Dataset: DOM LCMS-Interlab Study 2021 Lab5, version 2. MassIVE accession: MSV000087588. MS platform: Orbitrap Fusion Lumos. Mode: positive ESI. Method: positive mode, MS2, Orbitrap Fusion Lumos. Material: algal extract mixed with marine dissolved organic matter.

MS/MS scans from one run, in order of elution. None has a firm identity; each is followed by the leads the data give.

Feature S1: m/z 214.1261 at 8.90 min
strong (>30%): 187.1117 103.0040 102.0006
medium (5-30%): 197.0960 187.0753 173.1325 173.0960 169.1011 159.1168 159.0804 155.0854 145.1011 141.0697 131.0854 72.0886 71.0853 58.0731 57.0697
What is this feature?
[M+H]+ of C11H19NOS; a weak lead is Octhilinone, CCCCCCCCn1sccc1=O or something close to it.

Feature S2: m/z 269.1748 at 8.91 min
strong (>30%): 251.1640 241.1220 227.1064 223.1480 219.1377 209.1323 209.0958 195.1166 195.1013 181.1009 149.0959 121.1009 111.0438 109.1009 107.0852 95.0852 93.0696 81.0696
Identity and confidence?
Composition C15H25O4+; not identified further.
Assigned peaks: 81.0696 C6H9+ (C9H16O4 lost) | 93.0696 C7H9+ (C8H16O4 lost) | 95.0852 C7H11+ (C8H14O4 lost) | 107.0852 C8H11+ (C7H14O4 lost) | 109.1009 C8H13+ (C7H12O4 lost) | 111.0438 C6H7O2+ (C9H18O2 lost) | 121.1009 C9H13+ (C6H12O4 lost) | 149.0959 C10H13O+ (C5H12O3 lost) | 181.1009 C14H13+ (CH12O4 lost) | 195.1013 C11H15O3+ (C4H10O lost) | 219.1377 C14H19O2+ (CH6O2 lost) | 251.1640 C15H23O3+ (H2O lost)

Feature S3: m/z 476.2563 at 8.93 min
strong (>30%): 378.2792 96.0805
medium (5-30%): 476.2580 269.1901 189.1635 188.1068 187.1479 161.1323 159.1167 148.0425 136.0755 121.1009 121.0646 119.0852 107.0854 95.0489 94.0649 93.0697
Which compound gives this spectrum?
Mass differences fit H3PO4 to 378.2792. Low-mass fragments fit 161.1323 C12H17+, 159.1167 C12H15+, 136.0755 C8H10NO+, 121.1009 C9H13+, 121.0646 C8H9O+, 119.0852 C9H11+, 107.0854 C8H11+, 96.0805 C6H10N+, 95.0489 C6H7O+, 94.0649 C6H8N+, 93.0697 C7H9+. Commonly read as 136.0755 (tyrosine immonium), though other structures fit. Tentative formulas, best first: C26H39NO5P+ 0.30.

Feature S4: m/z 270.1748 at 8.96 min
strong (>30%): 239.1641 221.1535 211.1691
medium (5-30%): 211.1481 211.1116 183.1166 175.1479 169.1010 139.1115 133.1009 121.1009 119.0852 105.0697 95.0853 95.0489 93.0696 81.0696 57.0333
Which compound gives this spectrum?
Composition C12H24N5S+; not identified further. This scan alone may not settle the call. Much of the strong signal is not assigned to this ion.

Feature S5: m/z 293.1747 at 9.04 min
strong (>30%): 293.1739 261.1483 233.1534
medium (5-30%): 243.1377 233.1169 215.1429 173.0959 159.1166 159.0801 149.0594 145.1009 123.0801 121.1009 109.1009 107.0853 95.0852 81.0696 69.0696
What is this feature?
Composition C17H25O4+; not identified further. This scan alone may not settle the call.
Assigned peaks: 69.0696 C5H9+ | 81.0696 C6H9+ | 95.0852 C7H11+ (C10H14O4 lost) | 107.0853 C8H11+ (C9H14O4 lost) | 109.1009 C8H13+ (C9H12O4 lost) | 121.1009 C9H13+ (C8H12O4 lost) | 123.0801 C8H11O+ (C9H14O3 lost) | 145.1009 C11H13+ (C6H12O4 lost) | 149.0594 C9H9O2+ (C8H16O2 lost) | 159.0801 C11H11O+ (C6H14O3 lost) | 159.1166 C12H15+ (C5H10O4 lost) | 173.0959 C12H13O+ (C5H12O3 lost) | 215.1429 C15H19O+ (C2H6O3 lost) | 233.1169 C14H17O3+ (C3H8O lost) | 233.1534 C15H21O2+ (C2H4O2 lost) | 243.1377 C16H19O2+ (CH6O2 lost) | 261.1483 C16H21O3+ (CH4O lost) | 293.1739 C17H25O4+ precursor

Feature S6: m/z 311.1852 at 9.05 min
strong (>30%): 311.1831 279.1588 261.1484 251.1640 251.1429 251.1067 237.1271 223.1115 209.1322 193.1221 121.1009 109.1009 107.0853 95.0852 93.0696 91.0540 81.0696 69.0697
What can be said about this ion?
Composition C17H27O5+; not identified further. This scan alone may not settle the call.
Assigned peaks: 69.0697 C5H9+ | 81.0696 C6H9+ | 91.0540 C7H7+ | 93.0696 C7H9+ | 95.0852 C7H11+ | 107.0853 C8H11+ | 109.1009 C8H13+ | 121.1009 C9H13+ (C8H14O5 lost) | 193.1221 C12H17O2+ (C5H10O3 lost) | 209.1322 C16H17+ (CH10O5 lost) | 223.1115 C16H15O+ (CH12O4 lost) | 251.1640 C15H23O3+ (C2H4O2 lost) | 261.1484 C16H21O3+ (CH6O2 lost) | 279.1588 C16H23O4+ (CH4O lost) | 311.1831 C17H27O5+ precursor

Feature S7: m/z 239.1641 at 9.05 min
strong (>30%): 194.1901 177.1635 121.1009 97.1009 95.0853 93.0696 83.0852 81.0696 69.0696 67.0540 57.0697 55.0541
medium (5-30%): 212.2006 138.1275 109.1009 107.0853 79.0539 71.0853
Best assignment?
Composition C14H23O3+; not identified further.
Assigned peaks: 55.0541 C4H7+ (C10H16O3 lost) | 57.0697 C4H9+ (C10H14O3 lost) | 67.0540 C5H7+ (C9H16O3 lost) | 69.0696 C5H9+ (C9H14O3 lost) | 71.0853 C5H11+ (C9H12O3 lost) | 79.0539 C6H7+ (C8H16O3 lost) | 81.0696 C6H9+ (C8H14O3 lost) | 83.0852 C6H11+ (C8H12O3 lost) | 93.0696 C7H9+ (C7H14O3 lost) | 95.0853 C7H11+ (C7H12O3 lost) | 97.1009 C7H13+ (C7H10O3 lost) | 107.0853 C8H11+ (C6H12O3 lost) | 109.1009 C8H13+ (C6H10O3 lost) | 121.1009 C9H13+ (C5H10O3 lost) | 177.1635 C13H21+ (CH2O3 lost)

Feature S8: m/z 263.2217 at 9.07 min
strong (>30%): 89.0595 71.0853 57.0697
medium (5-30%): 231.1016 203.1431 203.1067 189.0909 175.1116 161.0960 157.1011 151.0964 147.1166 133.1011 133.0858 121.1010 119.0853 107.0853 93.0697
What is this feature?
[M+H]+ of C14H30O4; a weak lead is 2-[2-(2-octoxyethoxy)ethoxy]ethanol, CCCCCCCCOCCOCCOCCO or something close to it. Class: Organooxygen compounds.
Assigned peaks: 57.0697 C4H9+ | 71.0853 C5H11+ (C9H20O4 lost) | 93.0697 C7H9+ (C7H22O4 lost) | 107.0853 C8H11+ (C6H20O4 lost) | 119.0853 C9H11+ (C5H20O4 lost) | 121.1010 C9H13+ (C5H18O4 lost) | 133.1011 C10H13+ (C4H18O4 lost) | 147.1166 C11H15+ (C3H16O4 lost) | 151.0964 C6H15O4+ (C8H16 lost)
Ranked candidates for C14H30O4 [M+H]+: 37% 2-[2-(2-octoxyethoxy)ethoxy]ethanol, CCCCCCCCOCCOCCOCCO | 63% not listed

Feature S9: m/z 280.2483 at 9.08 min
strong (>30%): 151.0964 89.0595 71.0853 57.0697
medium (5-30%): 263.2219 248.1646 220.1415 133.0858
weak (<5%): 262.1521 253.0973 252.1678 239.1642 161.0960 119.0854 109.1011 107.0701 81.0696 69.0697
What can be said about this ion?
[M+NH4]+ of C14H30O4; best candidate, uncertain: 2-[2-(2-octoxyethoxy)ethoxy]ethanol, CCCCCCCCOCCOCCOCCO. Class: Organooxygen compounds.
Assigned peaks: 57.0697 C4H9+ | 71.0853 C5H11+ | 107.0701 C4H11O3+ (C10H23NO lost) | 151.0964 C6H15O4+ (C8H19N lost) | 263.2219 C14H31O4+ (NH3 lost)
Ranked candidates for C14H30O4 [M+NH4]+: 57% 2-[2-(2-octoxyethoxy)ethoxy]ethanol, CCCCCCCCOCCOCCOCCO | 3% 2-[2-[2-(2-ethylhexoxy)ethoxy]ethoxy]ethanol, CCCCC(CC)COCCOCCOCCO | 40% not listed

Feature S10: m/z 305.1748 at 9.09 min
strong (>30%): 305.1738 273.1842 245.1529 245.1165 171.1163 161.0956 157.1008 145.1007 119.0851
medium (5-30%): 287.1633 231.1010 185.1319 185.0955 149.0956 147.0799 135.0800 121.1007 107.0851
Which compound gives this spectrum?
Composition C18H25O4+; not identified further.
Assigned peaks: 107.0851 C8H11+ (C10H14O4 lost) | 119.0851 C9H11+ (C9H14O4 lost) | 121.1007 C9H13+ (C9H12O4 lost) | 135.0800 C9H11O+ (C9H14O3 lost) | 145.1007 C11H13+ (C7H12O4 lost) | 147.0799 C10H11O+ (C8H14O3 lost) | 149.0956 C10H13O+ (C8H12O3 lost) | 157.1008 C12H13+ (C6H12O4 lost) | 161.0956 C11H13O+ (C7H12O3 lost) | 171.1163 C13H15+ (C5H10O4 lost) | 185.0955 C13H13O+ (C5H12O3 lost) | 185.1319 C14H17+ (C4H8O4 lost) | 231.1010 C14H15O3+ (C4H10O lost) | 245.1165 C15H17O3+ (C3H8O lost) | 245.1529 C16H21O2+ (C2H4O2 lost) | 287.1633 C18H23O3+ (H2O lost) | 305.1738 C18H25O4+ precursor

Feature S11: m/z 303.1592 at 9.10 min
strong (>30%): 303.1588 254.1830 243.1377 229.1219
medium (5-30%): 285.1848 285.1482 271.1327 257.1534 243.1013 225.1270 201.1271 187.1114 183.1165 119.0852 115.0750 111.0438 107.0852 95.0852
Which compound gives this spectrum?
Composition C18H23O4+; not identified further.
Assigned peaks: 95.0852 C7H11+ | 107.0852 C8H11+ (C10H12O4 lost) | 111.0438 C6H7O2+ (C12H16O2 lost) | 115.0750 C6H11O2+ (C12H12O2 lost) | 119.0852 C9H11+ (C9H12O4 lost) | 183.1165 C14H15+ (C4H8O4 lost) | 187.1114 C13H15O+ (C5H8O3 lost) | 201.1271 C14H17O+ (C4H6O3 lost) | 225.1270 C16H17O+ (C2H6O3 lost) | 229.1219 C15H17O2+ (C3H6O2 lost) | 243.1013 C15H15O3+ (C3H8O lost) | 243.1377 C16H19O2+ (C2H4O2 lost) | 257.1534 C17H21O2+ (CH2O2 lost) | 271.1327 C17H19O3+ (CH4O lost) | 285.1482 C18H21O3+ (H2O lost) | 303.1588 C18H23O4+ precursor

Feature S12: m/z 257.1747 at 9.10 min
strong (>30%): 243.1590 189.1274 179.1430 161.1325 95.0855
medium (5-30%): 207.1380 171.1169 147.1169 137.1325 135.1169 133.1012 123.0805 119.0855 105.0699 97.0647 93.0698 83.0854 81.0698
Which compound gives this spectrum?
A weak lead: FA 13:2;O2 methyl ester, C14H24O4, [M+H]+.
Assigned peaks: 81.0698 C6H9+ (C8H16O4 lost) | 83.0854 C6H11+ (C8H14O4 lost) | 93.0698 C7H9+ (C7H16O4 lost) | 95.0855 C7H11+ (C7H14O4 lost) | 97.0647 C6H9O+ (C8H16O3 lost) | 105.0699 C8H9+ (C6H16O4 lost) | 119.0855 C9H11+ (C5H14O4 lost) | 123.0805 C8H11O+ (C6H14O3 lost) | 133.1012 C10H13+ (C4H12O4 lost) | 135.1169 C10H15+ (C4H10O4 lost) | 137.1325 C10H17+ (C4H8O4 lost) | 147.1169 C11H15+ (C3H10O4 lost) | 161.1325 C12H17+ (C2H8O4 lost) | 171.1169 C13H15+ (CH10O4 lost) | 179.1430 C12H19O+ (C2H6O3 lost) | 189.1274 C13H17O+ (CH8O3 lost) | 207.1380 C13H19O2+ (CH6O2 lost) | 243.1590 C13H23O4+ (CH2 lost)

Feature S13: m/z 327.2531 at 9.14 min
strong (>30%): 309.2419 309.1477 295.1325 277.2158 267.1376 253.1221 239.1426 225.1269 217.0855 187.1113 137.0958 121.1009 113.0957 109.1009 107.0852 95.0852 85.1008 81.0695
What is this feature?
Likely formula C19H34O4 ([M+H]+, ion C19H35O4+).
Assigned peaks: 81.0695 C6H9+ | 85.1008 C6H13+ | 95.0852 C7H11+ | 107.0852 C8H11+ | 109.1009 C8H13+ | 113.0957 C7H13O+ | 121.1009 C9H13+ | 137.0958 C9H13O+ (C10H22O3 lost) | 277.2158 C18H29O2+ (CH6O2 lost) | 309.2419 C19H33O3+ (H2O lost)

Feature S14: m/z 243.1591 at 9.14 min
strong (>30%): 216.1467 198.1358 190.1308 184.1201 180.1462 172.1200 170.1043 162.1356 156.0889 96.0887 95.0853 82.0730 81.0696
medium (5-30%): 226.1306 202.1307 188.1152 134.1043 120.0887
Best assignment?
Tentative composition C13H23O4+. Much of the strong signal is not assigned to this ion.

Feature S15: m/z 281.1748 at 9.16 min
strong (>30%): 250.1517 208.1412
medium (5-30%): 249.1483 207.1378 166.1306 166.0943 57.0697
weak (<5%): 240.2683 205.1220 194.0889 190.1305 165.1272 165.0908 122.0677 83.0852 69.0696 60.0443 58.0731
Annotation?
Tentative composition C16H25O4+. Much of the strong signal is not assigned to this ion.
